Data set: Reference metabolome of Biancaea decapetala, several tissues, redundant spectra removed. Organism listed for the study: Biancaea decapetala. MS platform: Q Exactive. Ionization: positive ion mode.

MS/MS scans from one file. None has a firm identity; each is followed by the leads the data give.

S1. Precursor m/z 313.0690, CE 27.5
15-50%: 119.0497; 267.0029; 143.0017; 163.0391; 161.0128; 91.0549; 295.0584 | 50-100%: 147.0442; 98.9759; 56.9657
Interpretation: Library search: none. Formula: undetermined. Mass differences fit H2O to 295.0584. Low-mass fragments fit 91.0549 C7H7+. Possible markers: 91.0549 (benzyl or tropylium).

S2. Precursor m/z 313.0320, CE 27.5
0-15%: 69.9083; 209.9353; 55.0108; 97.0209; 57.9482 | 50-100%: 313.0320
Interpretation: Reads as inorganic or metal-containing ion. Confidence 0.65.

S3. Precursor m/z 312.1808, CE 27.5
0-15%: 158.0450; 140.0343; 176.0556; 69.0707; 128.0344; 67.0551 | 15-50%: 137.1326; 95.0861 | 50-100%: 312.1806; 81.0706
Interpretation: Fragments: 137.1326 C10H17+, 95.0861 C7H11+, 81.0706 C6H9+. Likely formula C16H25NO5 ([M+H]+, ion C16H26NO5+). Confidence 0.72.
